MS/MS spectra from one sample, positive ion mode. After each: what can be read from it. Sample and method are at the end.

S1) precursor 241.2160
- intense (above 20% of base peak): 85.101 [C6H13+] / 93.071 [C7H9+] / 95.087 [C7H11+] / 107.085 [C8H11+] / 111.085 / 121.101 [C9H13+] / 150.134 / 167.148 / 223.208 / 224.214
ID: Likely formula C15H28O2 ([M+H]+, ion C15H29O2+). Estimated probability 0.87. RT = 426 s

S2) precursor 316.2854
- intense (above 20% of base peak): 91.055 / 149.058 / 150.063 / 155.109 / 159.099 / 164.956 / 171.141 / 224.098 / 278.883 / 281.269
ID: Tentative composition C18H38NO3+. Some main peaks are unassigned, so the spectrum may be mixed. RT = 302 s

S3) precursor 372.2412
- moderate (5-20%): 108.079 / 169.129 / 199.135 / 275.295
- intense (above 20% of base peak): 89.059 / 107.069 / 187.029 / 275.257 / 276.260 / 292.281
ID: Composition C16H38NO6S+; not identified further. This scan alone may not settle the call. RT = 372 s

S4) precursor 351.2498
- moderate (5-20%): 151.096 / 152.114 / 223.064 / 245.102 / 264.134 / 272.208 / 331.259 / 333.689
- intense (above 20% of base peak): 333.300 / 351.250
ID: Composition C19H36NaO4+; not identified further. Another ion of the same compound would help confirm this. RT = 418 s

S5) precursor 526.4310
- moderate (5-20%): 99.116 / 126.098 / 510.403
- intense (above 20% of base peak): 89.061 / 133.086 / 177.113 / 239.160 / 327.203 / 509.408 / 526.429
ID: Tentative composition C27H60NO8+. This scan alone may not settle the call. RT = 419 s

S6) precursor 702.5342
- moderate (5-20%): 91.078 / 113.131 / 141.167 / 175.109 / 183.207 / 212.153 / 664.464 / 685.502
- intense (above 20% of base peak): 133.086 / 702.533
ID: Tentative composition C35H76NO12+. This scan alone may not settle the call. RT = 416 s

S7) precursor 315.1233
- faint (below 5%): 93.121 / 106.035 / 128.090 / 148.911 / 149.181 / 253.143 / 255.229
- moderate (5-20%): 105.033 [C7H5O+ benzoyl]
- intense (above 20% of base peak): 149.061 [C9H9O2+] / 150.063
ID: [M+H]+ of C18H18O5, probably Diethylene glycol dibenzoate, O=C(OCCOCCOC(=O)c1ccccc1)c1ccccc1. This scan alone may not settle the call. Estimated probability 0.87. RT = 337 s.
Possible structures for C18H18O5 [M+H]+ (probability): Diethylene glycol dibenzoate, O=C(OCCOCCOC(=O)c1ccccc1)c1ccccc1 87%; none of these 13%

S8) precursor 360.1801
- faint (below 5%): 106.039 / 135.086 / 148.986 / 163.050 / 165.087 / 287.136 / 344.060
- moderate (5-20%): 105.033 [C7H5O+] / 164.078
- intense (above 20% of base peak): 163.076 [C10H11O2+]
ID: Likely Di(propylene glycol) dibenzoate, CC(COCC(C)OC(=O)c1ccccc1)OC(=O)c1ccccc1 or a close isomer (C20H22O5, [M+NH4]+). Class: Benzene and substituted derivatives. This scan alone may not settle the call. Estimated probability 0.79. RT = 375 s.
Possible structures for C20H22O5 [M+NH4]+ (probability): Di(propylene glycol) dibenzoate, CC(COCC(C)OC(=O)c1ccccc1)OC(=O)c1ccccc1 46%; 2-(2-benzoyloxypropoxy)propyl benzoate, CC(COC(=O)c1ccccc1)OCC(C)OC(=O)c1ccccc1 19%; 2-(1-benzoyloxypropan-2-yloxy)propyl benzoate, CC(COC(=O)c1ccccc1)OC(C)COC(=O)c1ccccc1 9%; 3-(3-benzoyloxypropoxy)propyl benzoate, O=C(OCCCOCCCOC(=O)c1ccccc1)c1ccccc1 8%; none of these 18%

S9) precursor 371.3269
- moderate (5-20%): 107.085 [C8H11+] / 114.053 [C5H8NO2+] / 149.091 [C5H13N2O3+] / 193.205 / 269.267 / 282.199 / 301.172 / 310.241 / 371.324 [precursor]
- intense (above 20% of base peak): 268.265 [C17H34NO+]
ID: Tentative composition C21H43N2O3+. This scan alone may not settle the call. Estimated probability 0.82. RT = 325 s

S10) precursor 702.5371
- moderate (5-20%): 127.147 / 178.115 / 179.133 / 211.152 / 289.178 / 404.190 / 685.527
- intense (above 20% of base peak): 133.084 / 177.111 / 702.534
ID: Tentative composition C35H76NO12+. This scan alone may not settle the call. RT = 415 s

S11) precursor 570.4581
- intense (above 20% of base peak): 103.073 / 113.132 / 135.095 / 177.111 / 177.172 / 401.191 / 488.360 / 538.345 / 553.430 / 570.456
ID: Losses from the precursor: NH3 to 553.430. Small ions: 113.132 C8H17+. No confident formula. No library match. RT = 414 s

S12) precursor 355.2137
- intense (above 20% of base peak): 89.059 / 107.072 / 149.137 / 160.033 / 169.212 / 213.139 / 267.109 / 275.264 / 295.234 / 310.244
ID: Tentative composition C16H35O6S+. This scan alone may not settle the call. Some main peaks are unassigned, so the spectrum may be mixed. RT = 374 s

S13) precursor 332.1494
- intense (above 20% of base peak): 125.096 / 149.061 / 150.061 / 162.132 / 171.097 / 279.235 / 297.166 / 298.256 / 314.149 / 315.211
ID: Tentative composition C18H22NO5+. This scan alone may not settle the call. Some main peaks are unassigned, so the spectrum may be mixed. RT = 307 s

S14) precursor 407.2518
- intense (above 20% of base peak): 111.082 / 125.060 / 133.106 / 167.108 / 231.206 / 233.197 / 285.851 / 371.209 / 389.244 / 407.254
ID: Small ions: 111.082 C7H11O+. Candidate ion formulas, none certain: C22H35N2O5+ (score 0.24, explains 58%). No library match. RT = 314 s

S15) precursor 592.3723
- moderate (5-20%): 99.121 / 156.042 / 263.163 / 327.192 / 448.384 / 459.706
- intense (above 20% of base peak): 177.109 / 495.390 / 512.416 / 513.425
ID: Tentative composition C26H58NO11S+. This scan alone may not settle the call. RT = 391 s

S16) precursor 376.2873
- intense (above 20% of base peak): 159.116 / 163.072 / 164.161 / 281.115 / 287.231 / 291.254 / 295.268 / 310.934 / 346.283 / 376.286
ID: Tentative composition C23H38NO3+. This scan alone may not settle the call. Some main peaks are unassigned, so the spectrum may be mixed. RT = 423 s

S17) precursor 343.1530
- moderate (5-20%): 90.932 / 95.084 [C7H11+] / 133.099 / 164.080 / 287.227 / 296.101 / 296.296 / 327.181
- intense (above 20% of base peak): 105.033 [C7H5O+] / 163.076 [C10H11O2+]
ID: [M+H]+ of C20H22O5; best candidate, uncertain: Di(propylene glycol) dibenzoate, CC(COCC(C)OC(=O)c1ccccc1)OC(=O)c1ccccc1. Estimated probability 0.60. RT = 369 s.
Possible structures for C20H22O5 [M+H]+ (probability): Di(propylene glycol) dibenzoate, CC(COCC(C)OC(=O)c1ccccc1)OC(=O)c1ccccc1 60%; 2-(2-benzoyloxypropoxy)propyl benzoate, CC(COC(=O)c1ccccc1)OCC(C)OC(=O)c1ccccc1 6%; 3-(3-benzoyloxypropoxy)propyl benzoate, O=C(OCCCOCCCOC(=O)c1ccccc1)c1ccccc1 6%; none of these 28%

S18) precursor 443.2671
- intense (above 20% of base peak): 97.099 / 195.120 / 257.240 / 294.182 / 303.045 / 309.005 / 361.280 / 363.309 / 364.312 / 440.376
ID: Losses from the precursor: SO3 to 363.309. No confident formula. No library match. RT = 384 s

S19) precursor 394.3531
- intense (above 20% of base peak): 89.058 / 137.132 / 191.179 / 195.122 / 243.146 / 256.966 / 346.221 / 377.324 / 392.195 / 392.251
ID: Composition C21H48NO5+; not identified further. This scan alone may not settle the call. Some main peaks are unassigned, so the spectrum may be mixed. RT = 439 s

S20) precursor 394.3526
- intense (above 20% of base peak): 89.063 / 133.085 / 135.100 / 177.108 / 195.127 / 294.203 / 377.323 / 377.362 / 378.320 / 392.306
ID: Composition C21H48NO5+; not identified further. This scan alone may not settle the call. RT = 422 s

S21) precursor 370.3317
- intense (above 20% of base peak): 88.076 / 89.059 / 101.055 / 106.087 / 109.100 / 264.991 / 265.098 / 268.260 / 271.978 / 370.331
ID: Composition C22H44NO3+; not identified further. RT = 424 s

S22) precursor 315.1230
- faint (below 5%): 109.106 / 177.164 / 215.125 / 263.202 / 279.232 / 294.158
- moderate (5-20%): 105.034 [C7H5O+ benzoyl] / 150.063 / 221.191
- intense (above 20% of base peak): 149.061 [C9H9O2+]
ID: [M+H]+ of C18H18O5, probably Diethylene glycol dibenzoate, O=C(OCCOCCOC(=O)c1ccccc1)c1ccccc1. This scan alone may not settle the call. Estimated probability 0.87. RT = 333 s.
Possible structures for C18H18O5 [M+H]+ (probability): Diethylene glycol dibenzoate, O=C(OCCOCCOC(=O)c1ccccc1)c1ccccc1 87%; none of these 13%

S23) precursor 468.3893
- moderate (5-20%): 133.089 / 169.194 [C12H25+] / 177.114 / 362.223 / 453.368
- intense (above 20% of base peak): 89.060 / 283.174 [C12H27O7+] / 451.364 [C24H51O7+ (loss of NH3)] / 452.366 / 468.386 [precursor]
ID: Tentative composition C24H54NO7+. Estimated probability 0.58. RT = 413 s.
Possible structures for C24H50O7 [M+NH4]+ (probability): Hexaethylene glycol monododecyl ether, CCCCCCCCCCCCOCCOCCOCCOCCOCCOCCO 48%; none of these 52%

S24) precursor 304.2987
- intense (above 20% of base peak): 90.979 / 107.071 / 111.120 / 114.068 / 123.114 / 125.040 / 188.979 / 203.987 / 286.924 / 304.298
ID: Tentative composition C21H38N+. This spectrum alone may not be enough to confirm it. Some main peaks are unassigned, so the spectrum may be mixed. RT = 425 s

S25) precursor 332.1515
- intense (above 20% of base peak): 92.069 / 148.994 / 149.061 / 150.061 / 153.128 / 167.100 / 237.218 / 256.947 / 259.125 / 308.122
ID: Tentative composition C18H22NO5+. This scan alone may not settle the call. Some main peaks are unassigned, so the spectrum may be mixed. RT = 354 s

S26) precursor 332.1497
- moderate (5-20%): 95.086 [C7H11+] / 116.884 / 132.987 / 145.031 / 149.083 / 199.135 / 297.125 / 313.301
- intense (above 20% of base peak): 105.032 [C7H5O+] / 149.059 [C9H9O2+]
ID: Tentative composition C18H22NO5+. Estimated probability 0.80. RT = 342 s.
Possible structures for C18H18O5 [M+NH4]+ (probability): Diethylene glycol dibenzoate, O=C(OCCOCCOC(=O)c1ccccc1)c1ccccc1 30%; none of these 70%

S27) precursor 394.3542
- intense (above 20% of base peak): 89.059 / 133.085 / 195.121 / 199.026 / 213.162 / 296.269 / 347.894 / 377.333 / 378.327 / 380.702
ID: Composition C21H48NO5+; not identified further. This scan alone may not settle the call. RT = 431 s

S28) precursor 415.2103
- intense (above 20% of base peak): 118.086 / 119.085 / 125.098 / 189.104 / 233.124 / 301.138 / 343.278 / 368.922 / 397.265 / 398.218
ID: Tentative composition C24H31O6+. This scan alone may not settle the call. Some main peaks are unassigned, so the spectrum may be mixed. RT = 325 s

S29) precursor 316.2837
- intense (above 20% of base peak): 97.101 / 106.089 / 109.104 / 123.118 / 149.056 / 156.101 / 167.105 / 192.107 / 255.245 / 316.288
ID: Small ions: 97.101 C7H13+. No confident formula. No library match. RT = 370 s

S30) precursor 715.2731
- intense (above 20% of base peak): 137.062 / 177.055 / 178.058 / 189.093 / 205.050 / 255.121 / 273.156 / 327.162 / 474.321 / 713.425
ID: Composition C40H43O12+; not identified further. This scan alone may not settle the call. Some main peaks are unassigned, so the spectrum may be mixed. RT = 324 s

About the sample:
Organism: Homo sapiens
MS platform: maXis
Clinical group: healthy
Treatment: personal products resumed
Method: C18 positive ESI, maXis Q-TOF
Time: week 9
Material: skin swab, Face
Title: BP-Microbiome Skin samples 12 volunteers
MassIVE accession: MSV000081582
